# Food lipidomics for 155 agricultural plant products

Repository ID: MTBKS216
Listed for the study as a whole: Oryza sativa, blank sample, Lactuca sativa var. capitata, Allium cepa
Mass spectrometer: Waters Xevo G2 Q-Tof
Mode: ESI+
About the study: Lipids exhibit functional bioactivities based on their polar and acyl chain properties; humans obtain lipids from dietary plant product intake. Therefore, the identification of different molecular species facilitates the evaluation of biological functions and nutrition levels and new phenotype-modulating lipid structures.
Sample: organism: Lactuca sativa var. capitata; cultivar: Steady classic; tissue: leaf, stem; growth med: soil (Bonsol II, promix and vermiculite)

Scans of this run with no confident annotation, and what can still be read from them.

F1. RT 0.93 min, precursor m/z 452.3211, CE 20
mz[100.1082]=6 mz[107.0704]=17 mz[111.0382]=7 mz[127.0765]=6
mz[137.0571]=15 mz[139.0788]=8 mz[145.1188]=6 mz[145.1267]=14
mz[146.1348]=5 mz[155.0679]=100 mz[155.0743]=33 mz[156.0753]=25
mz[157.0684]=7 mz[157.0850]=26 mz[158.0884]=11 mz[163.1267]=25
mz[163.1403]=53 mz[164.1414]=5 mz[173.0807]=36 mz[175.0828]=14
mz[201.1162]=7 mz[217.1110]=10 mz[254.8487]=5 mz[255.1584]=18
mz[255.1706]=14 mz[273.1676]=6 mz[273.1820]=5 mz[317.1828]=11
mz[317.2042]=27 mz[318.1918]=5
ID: The ion is C22H46NO8+. This scan alone may not settle the call. Much of the strong signal is not assigned to this ion.

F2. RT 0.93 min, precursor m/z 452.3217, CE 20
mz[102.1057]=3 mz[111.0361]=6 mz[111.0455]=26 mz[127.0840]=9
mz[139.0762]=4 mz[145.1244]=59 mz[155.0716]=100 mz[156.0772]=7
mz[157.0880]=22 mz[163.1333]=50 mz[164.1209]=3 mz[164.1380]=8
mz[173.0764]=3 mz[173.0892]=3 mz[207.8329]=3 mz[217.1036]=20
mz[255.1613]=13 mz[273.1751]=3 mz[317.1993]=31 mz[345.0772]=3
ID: The ion is C22H46NO8+. This scan alone may not settle the call.

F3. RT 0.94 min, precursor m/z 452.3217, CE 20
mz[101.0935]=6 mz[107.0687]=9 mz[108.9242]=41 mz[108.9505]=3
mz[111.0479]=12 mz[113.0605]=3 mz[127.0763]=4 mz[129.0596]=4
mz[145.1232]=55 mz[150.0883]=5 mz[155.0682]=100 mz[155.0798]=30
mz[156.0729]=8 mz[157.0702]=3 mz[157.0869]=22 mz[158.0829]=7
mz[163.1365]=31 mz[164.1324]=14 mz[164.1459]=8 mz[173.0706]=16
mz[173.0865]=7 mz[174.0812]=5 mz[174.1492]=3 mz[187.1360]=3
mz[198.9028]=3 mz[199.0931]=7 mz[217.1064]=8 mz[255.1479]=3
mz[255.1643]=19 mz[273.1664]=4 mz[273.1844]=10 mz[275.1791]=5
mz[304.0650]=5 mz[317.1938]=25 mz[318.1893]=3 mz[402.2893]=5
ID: The ion is C22H46NO8+. This scan alone may not settle the call. Much of the strong signal is not assigned to this ion.

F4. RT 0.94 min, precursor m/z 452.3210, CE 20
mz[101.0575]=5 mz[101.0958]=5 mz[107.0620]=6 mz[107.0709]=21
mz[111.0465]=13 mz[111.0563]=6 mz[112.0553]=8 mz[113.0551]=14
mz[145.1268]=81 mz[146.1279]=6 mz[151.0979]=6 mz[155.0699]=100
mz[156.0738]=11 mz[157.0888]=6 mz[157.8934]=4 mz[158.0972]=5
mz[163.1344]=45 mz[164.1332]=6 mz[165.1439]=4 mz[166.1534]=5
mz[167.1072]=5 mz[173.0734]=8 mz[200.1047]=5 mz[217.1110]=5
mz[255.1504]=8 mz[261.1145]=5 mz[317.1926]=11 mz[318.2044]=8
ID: Likely Bis[2-(2-butoxyethoxy)ethyl] hexandioate, CCCCOCCOCCOC(=O)CCCCC(=O)OCCOCCOCCCC or a close isomer (C22H42O8, [M+NH4]+).

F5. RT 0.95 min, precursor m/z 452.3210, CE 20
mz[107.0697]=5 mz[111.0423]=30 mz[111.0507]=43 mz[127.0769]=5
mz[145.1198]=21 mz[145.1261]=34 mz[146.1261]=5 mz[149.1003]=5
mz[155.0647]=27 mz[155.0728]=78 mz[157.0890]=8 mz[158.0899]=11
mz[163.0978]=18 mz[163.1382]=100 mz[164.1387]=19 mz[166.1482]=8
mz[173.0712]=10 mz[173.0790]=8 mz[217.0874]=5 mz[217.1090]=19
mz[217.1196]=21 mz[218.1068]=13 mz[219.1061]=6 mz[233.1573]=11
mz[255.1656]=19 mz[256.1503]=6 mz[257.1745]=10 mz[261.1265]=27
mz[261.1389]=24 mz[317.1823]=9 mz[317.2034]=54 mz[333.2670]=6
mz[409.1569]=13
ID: The ion is C22H46NO8+. This scan alone may not settle the call. Much of the strong signal is not assigned to this ion.

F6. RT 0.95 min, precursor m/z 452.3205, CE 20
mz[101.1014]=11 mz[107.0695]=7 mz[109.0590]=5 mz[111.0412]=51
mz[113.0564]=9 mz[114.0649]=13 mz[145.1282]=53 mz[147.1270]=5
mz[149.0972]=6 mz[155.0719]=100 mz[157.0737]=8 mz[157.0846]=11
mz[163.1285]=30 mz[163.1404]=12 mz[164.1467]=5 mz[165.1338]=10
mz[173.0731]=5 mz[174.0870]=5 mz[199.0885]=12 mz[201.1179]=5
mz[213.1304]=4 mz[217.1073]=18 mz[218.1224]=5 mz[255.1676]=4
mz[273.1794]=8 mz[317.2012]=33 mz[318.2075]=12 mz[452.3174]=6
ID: Tentative composition C22H46NO8+. This scan alone may not settle the call. Much of the strong signal is not assigned to this ion.

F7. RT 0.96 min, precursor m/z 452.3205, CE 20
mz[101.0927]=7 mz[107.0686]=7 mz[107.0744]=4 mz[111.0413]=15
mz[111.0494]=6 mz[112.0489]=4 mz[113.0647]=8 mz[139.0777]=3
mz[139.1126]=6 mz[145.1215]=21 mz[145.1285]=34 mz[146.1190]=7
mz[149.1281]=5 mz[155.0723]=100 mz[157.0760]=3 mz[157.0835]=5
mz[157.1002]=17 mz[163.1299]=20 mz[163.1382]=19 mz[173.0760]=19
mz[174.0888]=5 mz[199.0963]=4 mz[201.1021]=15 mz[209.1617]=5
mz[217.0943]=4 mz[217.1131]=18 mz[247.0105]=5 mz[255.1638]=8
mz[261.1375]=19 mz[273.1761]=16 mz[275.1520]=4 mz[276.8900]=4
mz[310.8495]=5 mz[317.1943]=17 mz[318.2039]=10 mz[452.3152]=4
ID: The ion is C22H46NO8+. Much of the strong signal is not assigned to this ion.

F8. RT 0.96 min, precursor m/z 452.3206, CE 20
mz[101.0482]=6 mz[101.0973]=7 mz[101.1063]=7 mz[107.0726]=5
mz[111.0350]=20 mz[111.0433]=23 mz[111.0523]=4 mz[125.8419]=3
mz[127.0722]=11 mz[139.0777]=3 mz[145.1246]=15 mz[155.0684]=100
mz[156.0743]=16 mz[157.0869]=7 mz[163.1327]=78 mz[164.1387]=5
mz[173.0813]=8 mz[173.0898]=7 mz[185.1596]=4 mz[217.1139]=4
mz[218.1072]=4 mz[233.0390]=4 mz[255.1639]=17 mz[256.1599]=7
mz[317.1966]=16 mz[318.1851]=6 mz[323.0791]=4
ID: Tentative composition C22H46NO8+. Much of the strong signal is not assigned to this ion.

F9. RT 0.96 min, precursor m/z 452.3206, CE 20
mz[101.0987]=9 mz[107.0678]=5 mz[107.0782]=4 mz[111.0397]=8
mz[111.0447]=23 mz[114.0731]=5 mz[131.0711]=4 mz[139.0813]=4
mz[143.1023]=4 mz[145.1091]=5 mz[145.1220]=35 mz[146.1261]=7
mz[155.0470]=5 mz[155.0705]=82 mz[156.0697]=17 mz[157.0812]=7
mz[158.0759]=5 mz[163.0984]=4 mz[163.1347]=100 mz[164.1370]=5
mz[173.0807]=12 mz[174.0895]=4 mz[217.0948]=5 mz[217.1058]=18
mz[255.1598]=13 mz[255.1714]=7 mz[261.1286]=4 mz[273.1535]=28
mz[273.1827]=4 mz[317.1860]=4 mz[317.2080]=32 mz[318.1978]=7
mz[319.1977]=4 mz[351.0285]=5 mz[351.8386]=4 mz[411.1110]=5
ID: The ion is C22H46NO8+. This scan alone may not settle the call.
Peak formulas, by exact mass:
m/z 111.0447 C6H7O2+
m/z 145.1220 C8H17O2+
m/z 155.0705 C8H11O3+
m/z 163.1347 C11H17N+•
m/z 173.0807 C8H13O4+
m/z 217.1058 C10H17O5+

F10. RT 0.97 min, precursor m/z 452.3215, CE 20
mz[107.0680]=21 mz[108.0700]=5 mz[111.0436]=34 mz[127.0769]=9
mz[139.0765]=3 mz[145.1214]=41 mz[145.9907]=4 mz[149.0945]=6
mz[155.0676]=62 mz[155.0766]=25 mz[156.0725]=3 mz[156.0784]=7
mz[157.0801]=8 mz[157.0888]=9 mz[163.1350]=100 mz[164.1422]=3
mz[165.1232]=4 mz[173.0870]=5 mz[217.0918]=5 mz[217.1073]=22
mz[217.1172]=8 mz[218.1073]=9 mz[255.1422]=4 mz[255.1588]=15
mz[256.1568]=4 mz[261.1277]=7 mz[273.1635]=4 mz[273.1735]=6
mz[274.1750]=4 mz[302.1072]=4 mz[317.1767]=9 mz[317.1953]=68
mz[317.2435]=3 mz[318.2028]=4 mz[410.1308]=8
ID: The ion is C22H46NO8+. This scan alone may not settle the call.
Peak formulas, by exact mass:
m/z 111.0436 C6H7O2+
m/z 145.1214 C8H17O2+
m/z 163.1350 C11H17N+•
m/z 217.1073 C10H17O5+

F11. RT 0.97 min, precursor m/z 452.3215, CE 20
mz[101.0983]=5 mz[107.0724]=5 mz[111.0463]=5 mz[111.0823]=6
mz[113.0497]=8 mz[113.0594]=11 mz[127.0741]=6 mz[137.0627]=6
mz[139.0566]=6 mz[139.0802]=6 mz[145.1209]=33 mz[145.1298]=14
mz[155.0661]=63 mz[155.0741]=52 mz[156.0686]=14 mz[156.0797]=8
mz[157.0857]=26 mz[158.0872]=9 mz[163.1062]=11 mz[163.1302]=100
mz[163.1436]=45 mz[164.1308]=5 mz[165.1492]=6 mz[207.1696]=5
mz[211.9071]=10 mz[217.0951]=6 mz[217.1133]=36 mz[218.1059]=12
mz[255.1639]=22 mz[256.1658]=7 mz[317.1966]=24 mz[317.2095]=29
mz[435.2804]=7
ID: Tentative composition C22H46NO8+. Much of the strong signal is not assigned to this ion.

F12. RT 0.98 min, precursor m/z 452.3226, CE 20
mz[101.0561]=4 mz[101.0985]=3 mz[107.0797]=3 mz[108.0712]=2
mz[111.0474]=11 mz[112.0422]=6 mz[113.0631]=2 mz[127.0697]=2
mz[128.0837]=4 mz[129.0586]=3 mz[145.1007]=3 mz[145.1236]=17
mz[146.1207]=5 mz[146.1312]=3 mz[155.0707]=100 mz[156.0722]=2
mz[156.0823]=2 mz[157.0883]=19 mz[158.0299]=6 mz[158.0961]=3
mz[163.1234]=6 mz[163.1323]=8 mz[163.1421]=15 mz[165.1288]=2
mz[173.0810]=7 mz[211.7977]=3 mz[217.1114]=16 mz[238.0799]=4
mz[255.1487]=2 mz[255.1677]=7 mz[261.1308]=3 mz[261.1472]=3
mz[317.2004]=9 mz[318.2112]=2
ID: Tentatively Bis[2-(2-butoxyethoxy)ethyl] hexandioate, CCCCOCCOCCOC(=O)CCCCC(=O)OCCOCCOCCCC or a related isomer (C22H42O8, [M+NH4]+).
Structure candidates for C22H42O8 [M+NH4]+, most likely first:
Bis[2-(2-butoxyethoxy)ethyl] hexandioate, CCCCOCCOCCOC(=O)CCCCC(=O)OCCOCCOCCCC, p=0.22
CCCCCCCCCCCC(=O)OCC(O)C1OCC(OCCO)C1OCCO, p=0.13
not listed, p=0.65
Peak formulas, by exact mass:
m/z 155.0707 C8H11O3+
m/z 157.0883 C11H11N+•
m/z 158.0299 C2H8NO7+
m/z 163.1323 C8H19O3+
m/z 173.0810 C8H13O4+

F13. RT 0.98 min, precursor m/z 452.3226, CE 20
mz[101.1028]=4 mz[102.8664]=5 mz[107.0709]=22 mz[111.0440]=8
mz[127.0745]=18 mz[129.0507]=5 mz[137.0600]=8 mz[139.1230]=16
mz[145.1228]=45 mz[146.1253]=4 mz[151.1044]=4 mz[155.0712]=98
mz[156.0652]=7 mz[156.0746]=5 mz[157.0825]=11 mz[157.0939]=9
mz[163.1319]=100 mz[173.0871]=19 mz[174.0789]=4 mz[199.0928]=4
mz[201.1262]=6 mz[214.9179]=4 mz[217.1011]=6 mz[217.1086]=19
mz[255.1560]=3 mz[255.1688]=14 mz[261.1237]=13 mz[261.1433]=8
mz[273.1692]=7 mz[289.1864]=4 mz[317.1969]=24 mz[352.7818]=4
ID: Likely Bis[2-(2-butoxyethoxy)ethyl] hexandioate, CCCCOCCOCCOC(=O)CCCCC(=O)OCCOCCOCCCC or a close isomer (C22H42O8, [M+NH4]+).
Structure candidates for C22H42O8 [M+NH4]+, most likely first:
Bis[2-(2-butoxyethoxy)ethyl] hexandioate, CCCCOCCOCCOC(=O)CCCCC(=O)OCCOCCOCCCC, p=0.45
bis[2-[2-(2-methylpropoxy)ethoxy]ethyl] hexanedioate, CC(C)COCCOCCOC(=O)CCCCC(=O)OCCOCCOCC(C)C, p=0.08
bis[2-(2-butoxyethoxy)ethyl] 2-propylpropanedioate, CCCCOCCOCCOC(=O)C(CCC)C(=O)OCCOCCOCCCC, p=0.04
not listed, p=0.43
Peak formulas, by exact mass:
m/z 107.0709 C4H11O3+
m/z 111.0440 C6H7O2+
m/z 127.0745 C7H11O2+
m/z 137.0600 C8H9O2+
m/z 145.1228 C8H17O2+
m/z 155.0712 C8H11O3+
m/z 156.0652 C7H10NO3+
m/z 163.1319 C8H19O3+
m/z 201.1262 C14H17O+
m/z 217.1086 C13H15NO2+•

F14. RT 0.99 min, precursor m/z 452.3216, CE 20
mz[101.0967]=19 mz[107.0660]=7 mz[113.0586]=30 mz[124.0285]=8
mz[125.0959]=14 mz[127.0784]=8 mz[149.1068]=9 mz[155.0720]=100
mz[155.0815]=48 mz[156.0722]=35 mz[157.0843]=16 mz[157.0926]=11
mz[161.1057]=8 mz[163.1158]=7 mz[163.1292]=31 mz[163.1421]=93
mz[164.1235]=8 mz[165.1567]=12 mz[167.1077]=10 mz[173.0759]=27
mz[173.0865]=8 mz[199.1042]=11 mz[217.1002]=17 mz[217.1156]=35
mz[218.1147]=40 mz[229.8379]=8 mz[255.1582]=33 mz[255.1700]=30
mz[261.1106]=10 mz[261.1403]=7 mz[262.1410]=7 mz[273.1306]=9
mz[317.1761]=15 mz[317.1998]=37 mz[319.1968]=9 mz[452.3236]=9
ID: The ion is C22H46NO8+. This scan alone may not settle the call. Much of the strong signal is not assigned to this ion.

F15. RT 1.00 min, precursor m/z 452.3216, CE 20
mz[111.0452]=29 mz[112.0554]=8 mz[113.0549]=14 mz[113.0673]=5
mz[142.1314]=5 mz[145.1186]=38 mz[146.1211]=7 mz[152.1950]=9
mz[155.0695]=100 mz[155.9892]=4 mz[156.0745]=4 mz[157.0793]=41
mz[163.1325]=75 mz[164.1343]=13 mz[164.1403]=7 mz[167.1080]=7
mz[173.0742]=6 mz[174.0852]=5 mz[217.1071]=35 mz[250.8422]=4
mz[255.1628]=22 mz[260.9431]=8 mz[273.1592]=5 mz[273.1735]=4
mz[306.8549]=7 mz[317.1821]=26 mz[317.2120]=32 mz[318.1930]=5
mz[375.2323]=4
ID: Tentative composition C22H46NO8+. This scan alone may not settle the call.

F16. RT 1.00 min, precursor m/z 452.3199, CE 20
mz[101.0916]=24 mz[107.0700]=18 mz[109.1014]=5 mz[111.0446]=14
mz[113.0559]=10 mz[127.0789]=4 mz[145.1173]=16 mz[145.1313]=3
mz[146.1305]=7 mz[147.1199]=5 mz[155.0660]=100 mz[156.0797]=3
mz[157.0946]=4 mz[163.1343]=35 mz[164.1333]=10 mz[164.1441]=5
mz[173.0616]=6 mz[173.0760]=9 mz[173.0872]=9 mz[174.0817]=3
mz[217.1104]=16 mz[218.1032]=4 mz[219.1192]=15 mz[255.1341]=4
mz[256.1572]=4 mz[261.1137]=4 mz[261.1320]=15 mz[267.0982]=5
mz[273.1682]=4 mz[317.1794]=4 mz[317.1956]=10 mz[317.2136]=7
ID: Tentative composition C22H46NO8+. Much of the strong signal is not assigned to this ion.
